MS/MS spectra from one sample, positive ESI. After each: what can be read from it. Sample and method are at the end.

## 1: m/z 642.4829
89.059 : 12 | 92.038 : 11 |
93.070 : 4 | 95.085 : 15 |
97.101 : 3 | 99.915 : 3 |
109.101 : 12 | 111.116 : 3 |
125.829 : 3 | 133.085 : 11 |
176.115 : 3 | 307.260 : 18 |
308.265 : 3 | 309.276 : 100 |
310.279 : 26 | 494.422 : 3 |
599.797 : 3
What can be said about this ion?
Low-mass fragments fit 109.101 C8H13+, 95.085 C7H11+, 89.059 C4H9O2+. Eluted at 16.3 min.

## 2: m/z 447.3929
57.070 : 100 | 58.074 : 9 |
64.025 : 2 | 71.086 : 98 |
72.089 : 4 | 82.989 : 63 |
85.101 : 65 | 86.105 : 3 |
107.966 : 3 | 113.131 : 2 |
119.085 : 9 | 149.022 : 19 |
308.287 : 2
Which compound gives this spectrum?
C26H56O3P+; most likely C26H55O3P as [M+H]+. No structure assigned. (p = 0.88). Eluted at 16.4 min.
Ranked candidates for C26H55O3P [M+H]+: ditridecyl hydrogen phosphite, CCCCCCCCCCCCCOP(O)OCCCCCCCCCCCCC 30%; bis(11-methyldodecyl) hydrogen phosphite, CC(C)CCCCCCCCCCOP(O)OCCCCCCCCCCC(C)C 7%; octyl bis(3,5,5-trimethylhexyl) phosphite, CCCCCCCCOP(OCCC(C)CC(C)(C)C)OCCC(C)CC(C)(C)C 4%; decyl dioctyl phosphite, CCCCCCCCCCOP(OCCCCCCCC)OCCCCCCCC 4%; CC(C)CCCCCCCOP(OCCCCCC(C)C)OCCCCCC(C)C (in silico) 3%; something else 52%
Fragment ions: 119.085: C9H11+; 85.101: C6H13+; 82.989: H4O3P+; 71.086: C5H11+; 57.070: C4H9+

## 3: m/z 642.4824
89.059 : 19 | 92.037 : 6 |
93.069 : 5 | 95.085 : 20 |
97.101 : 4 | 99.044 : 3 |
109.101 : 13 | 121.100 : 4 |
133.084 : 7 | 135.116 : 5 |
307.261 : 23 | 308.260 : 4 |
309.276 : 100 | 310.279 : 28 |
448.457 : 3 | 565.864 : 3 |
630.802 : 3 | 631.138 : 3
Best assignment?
Low-mass fragments fit 109.101 C8H13+, 95.085 C7H11+, 93.069 C7H9+, 89.059 C4H9O2+. Possible markers: 89.059 (polyethylene glycol unit). Eluted at 16.4 min.

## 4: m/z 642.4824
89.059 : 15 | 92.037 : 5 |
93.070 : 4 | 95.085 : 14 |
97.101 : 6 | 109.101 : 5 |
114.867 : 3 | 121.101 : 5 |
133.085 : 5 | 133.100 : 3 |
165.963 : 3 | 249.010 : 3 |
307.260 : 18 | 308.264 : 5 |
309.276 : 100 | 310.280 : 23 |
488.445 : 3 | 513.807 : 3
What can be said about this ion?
Low-mass fragments fit 133.085 C6H13O3+, 121.101 C9H13+, 97.101 C7H13+, 95.085 C7H11+, 89.059 C4H9O2+. Eluted at 16.4 min.

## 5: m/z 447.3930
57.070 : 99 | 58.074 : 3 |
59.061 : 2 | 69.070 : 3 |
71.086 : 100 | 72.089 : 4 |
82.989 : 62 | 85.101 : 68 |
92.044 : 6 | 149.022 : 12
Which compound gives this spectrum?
C26H56O3P+; most likely C26H55O3P as [M+H]+. No structure assigned. (p = 0.88). Eluted at 16.5 min.
Ranked candidates for C26H55O3P [M+H]+: ditridecyl hydrogen phosphite, CCCCCCCCCCCCCOP(O)OCCCCCCCCCCCCC 30%; bis(11-methyldodecyl) hydrogen phosphite, CC(C)CCCCCCCCCCOP(O)OCCCCCCCCCCC(C)C 7%; octyl bis(3,5,5-trimethylhexyl) phosphite, CCCCCCCCOP(OCCC(C)CC(C)(C)C)OCCC(C)CC(C)(C)C 4%; decyl dioctyl phosphite, CCCCCCCCCCOP(OCCCCCCCC)OCCCCCCCC 4%; CC(C)CCCCCCCOP(OCCCCCC(C)C)OCCCCCC(C)C (in silico) 3%; something else 52%
Fragment ions: 85.101: C6H13+; 82.989: H4O3P+; 71.086: C5H11+; 57.070: C4H9+

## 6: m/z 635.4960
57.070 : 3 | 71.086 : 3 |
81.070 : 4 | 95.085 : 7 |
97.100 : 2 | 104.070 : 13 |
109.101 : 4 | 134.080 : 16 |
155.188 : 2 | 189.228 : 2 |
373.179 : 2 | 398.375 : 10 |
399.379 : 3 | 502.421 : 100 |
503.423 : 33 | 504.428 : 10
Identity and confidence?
Formula candidates: C37H67N2O6+, score 0.33. Low-mass fragments fit 134.080 C5H12NO3+, 104.070 C4H10NO2+, 95.085 C7H11+. Eluted at 16.5 min.

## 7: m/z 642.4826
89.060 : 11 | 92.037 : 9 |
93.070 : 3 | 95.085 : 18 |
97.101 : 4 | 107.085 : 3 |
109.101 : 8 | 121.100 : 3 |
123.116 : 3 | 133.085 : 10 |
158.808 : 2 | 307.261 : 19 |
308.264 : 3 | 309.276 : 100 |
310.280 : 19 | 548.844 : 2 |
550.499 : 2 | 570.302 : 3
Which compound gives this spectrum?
Formula candidates: C43H64NO3+, score 0.33. Low-mass fragments fit 109.101 C8H13+, 95.085 C7H11+, 89.060 C4H9O2+. Eluted at 16.5 min.

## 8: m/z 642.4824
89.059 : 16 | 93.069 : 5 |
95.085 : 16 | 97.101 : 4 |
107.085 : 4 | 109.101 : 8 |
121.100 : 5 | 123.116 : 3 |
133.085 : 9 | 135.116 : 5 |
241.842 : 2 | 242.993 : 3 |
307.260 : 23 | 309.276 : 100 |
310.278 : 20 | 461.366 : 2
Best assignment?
Formula candidates: C36H69NO6P+, score 0.35. Low-mass fragments fit 121.100 C9H13+, 109.101 C8H13+, 95.085 C7H11+, 89.059 C4H9O2+. Possible markers: 89.059 (polyethylene glycol unit). Eluted at 16.6 min.

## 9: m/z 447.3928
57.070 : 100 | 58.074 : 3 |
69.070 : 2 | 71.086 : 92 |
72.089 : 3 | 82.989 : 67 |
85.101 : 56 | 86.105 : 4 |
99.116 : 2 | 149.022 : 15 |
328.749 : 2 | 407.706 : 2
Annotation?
C26H56O3P+; most likely C26H55O3P as [M+H]+. No structure assigned. (p = 0.88). Eluted at 16.6 min.
Ranked candidates for C26H55O3P [M+H]+: ditridecyl hydrogen phosphite, CCCCCCCCCCCCCOP(O)OCCCCCCCCCCCCC 30%; bis(11-methyldodecyl) hydrogen phosphite, CC(C)CCCCCCCCCCOP(O)OCCCCCCCCCCC(C)C 7%; octyl bis(3,5,5-trimethylhexyl) phosphite, CCCCCCCCOP(OCCC(C)CC(C)(C)C)OCCC(C)CC(C)(C)C 4%; decyl dioctyl phosphite, CCCCCCCCCCOP(OCCCCCCCC)OCCCCCCCC 4%; CC(C)CCCCCCCOP(OCCCCCC(C)C)OCCCCCC(C)C (in silico) 3%; something else 52%
Fragment ions: 85.101: C6H13+; 82.989: H4O3P+; 71.086: C5H11+; 57.070: C4H9+

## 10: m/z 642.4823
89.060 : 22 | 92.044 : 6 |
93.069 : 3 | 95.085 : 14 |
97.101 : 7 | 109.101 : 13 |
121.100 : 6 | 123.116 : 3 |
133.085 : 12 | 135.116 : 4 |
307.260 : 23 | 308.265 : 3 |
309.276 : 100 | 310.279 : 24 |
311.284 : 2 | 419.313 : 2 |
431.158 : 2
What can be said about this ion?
Low-mass fragments fit 121.100 C9H13+, 109.101 C8H13+, 97.101 C7H13+, 95.085 C7H11+, 89.060 C4H9O2+. Possible markers: 89.060 (polyethylene glycol unit). Eluted at 16.6 min.

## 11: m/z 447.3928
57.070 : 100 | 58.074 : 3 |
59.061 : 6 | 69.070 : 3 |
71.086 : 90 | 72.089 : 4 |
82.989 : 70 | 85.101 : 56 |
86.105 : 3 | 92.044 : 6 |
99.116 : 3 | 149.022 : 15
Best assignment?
C26H56O3P+; most likely C26H55O3P as [M+H]+. No structure assigned. (p = 0.88). Eluted at 16.7 min.
Ranked candidates for C26H55O3P [M+H]+: ditridecyl hydrogen phosphite, CCCCCCCCCCCCCOP(O)OCCCCCCCCCCCCC 30%; bis(11-methyldodecyl) hydrogen phosphite, CC(C)CCCCCCCCCCOP(O)OCCCCCCCCCCC(C)C 7%; octyl bis(3,5,5-trimethylhexyl) phosphite, CCCCCCCCOP(OCCC(C)CC(C)(C)C)OCCC(C)CC(C)(C)C 4%; decyl dioctyl phosphite, CCCCCCCCCCOP(OCCCCCCCC)OCCCCCCCC 4%; CC(C)CCCCCCCOP(OCCCCCC(C)C)OCCCCCC(C)C (in silico) 3%; something else 52%
Fragment ions: 85.101: C6H13+; 82.989: H4O3P+; 71.086: C5H11+; 57.070: C4H9+

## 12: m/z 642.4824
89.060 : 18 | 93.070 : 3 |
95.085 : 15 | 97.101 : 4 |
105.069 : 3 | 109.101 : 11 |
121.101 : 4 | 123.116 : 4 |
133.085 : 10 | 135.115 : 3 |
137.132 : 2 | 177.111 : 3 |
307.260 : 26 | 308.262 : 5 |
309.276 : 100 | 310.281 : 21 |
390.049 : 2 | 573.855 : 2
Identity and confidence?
Low-mass fragments fit 109.101 C8H13+, 95.085 C7H11+, 89.060 C4H9O2+. Possible markers: 89.060 (polyethylene glycol unit). Eluted at 16.7 min.

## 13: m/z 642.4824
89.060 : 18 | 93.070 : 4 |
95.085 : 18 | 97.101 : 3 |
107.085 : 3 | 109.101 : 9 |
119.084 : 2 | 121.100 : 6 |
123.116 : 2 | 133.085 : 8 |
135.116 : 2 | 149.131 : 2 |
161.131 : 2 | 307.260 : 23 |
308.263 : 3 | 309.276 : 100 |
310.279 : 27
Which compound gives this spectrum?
Formula candidates: C43H64NO3+, score 0.26. Low-mass fragments fit 121.100 C9H13+, 109.101 C8H13+, 95.085 C7H11+, 89.060 C4H9O2+. Possible markers: 89.060 (polyethylene glycol unit). Eluted at 16.7 min.

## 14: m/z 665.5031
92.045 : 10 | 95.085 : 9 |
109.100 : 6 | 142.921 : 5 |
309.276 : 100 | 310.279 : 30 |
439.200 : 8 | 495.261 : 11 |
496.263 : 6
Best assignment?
Low-mass fragments fit 109.100 C8H13+, 95.085 C7H11+. Eluted at 16.7 min.

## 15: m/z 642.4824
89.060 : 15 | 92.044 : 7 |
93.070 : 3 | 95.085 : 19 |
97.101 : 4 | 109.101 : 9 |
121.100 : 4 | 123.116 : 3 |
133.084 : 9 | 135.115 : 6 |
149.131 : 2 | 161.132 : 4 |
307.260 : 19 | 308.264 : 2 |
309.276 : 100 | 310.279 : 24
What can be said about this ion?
Low-mass fragments fit 109.101 C8H13+, 95.085 C7H11+, 89.060 C4H9O2+. Eluted at 16.7 min.

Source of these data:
Sample origin: Theonella swinhoei
Mass spectrometer: Q Exactive
Strain: yellow chemotype
Study: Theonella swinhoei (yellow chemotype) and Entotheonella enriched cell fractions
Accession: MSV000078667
